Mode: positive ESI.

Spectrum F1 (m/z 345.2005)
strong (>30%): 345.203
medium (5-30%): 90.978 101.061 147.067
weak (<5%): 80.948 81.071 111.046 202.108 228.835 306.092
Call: By mass alone: 147.067 C7H7N4+, 81.071 C6H9+. Observed at 4.9 min.

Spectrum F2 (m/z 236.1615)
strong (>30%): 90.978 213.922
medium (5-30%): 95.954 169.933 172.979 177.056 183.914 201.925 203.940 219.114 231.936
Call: Likely inorganic or metal-containing ion. Observed at 3.8 min.

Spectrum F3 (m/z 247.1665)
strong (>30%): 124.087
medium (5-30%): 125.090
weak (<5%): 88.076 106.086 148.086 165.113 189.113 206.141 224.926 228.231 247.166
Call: The ion is C12H19N6+. This scan alone may not settle the call. Observed at 3.8 min.
Peak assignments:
124.087 C6H10N3+
247.166 C12H19N6+ precursor

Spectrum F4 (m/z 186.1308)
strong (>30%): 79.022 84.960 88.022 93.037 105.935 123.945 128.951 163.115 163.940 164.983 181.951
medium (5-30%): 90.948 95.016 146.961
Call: Tentative composition C10H20NS+. Some main peaks are unassigned, so the spectrum may be mixed. Observed at 3.6 min.

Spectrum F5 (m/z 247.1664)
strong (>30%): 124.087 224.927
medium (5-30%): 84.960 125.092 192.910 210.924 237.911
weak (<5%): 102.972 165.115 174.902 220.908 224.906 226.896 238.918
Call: Tentative composition C12H19N6+. Observed at 1.1 min.
Peak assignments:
124.087 C6H10N3+

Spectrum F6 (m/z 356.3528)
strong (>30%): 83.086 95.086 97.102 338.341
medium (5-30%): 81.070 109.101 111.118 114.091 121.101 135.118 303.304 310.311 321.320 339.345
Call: C22H46NO2+; most likely C22H45NO2 as [M+H]+. No structure assigned. Class: Fatty Acyls. Observed at 5.7 min.
Peak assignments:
81.070 C6H9+
83.086 C6H11+
95.086 C7H11+
97.102 C7H13+
109.101 C8H13+
114.091 C6H12NO+
121.101 C9H13+
310.311 C20H40NO+ loss of C2H6O
338.341 C22H44NO+ loss of H2O

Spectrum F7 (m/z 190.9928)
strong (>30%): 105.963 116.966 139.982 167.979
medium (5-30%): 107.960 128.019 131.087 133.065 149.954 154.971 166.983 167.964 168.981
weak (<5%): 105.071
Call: Likely inorganic or metal-containing ion. Observed at 3.8 min.

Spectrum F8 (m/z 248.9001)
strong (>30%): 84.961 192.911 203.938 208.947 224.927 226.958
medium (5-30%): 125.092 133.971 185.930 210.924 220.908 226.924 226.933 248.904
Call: Likely inorganic or metal-containing ion. Observed at 1.6 min.

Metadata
Organism: Homo sapiens
Mass spectrometer: Q Exactive
Preparation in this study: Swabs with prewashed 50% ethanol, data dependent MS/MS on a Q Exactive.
Extract: 50% ethanol swab
Material: skin or object surface swab
Study: MS Group 4 Person 4.1 through 4.4
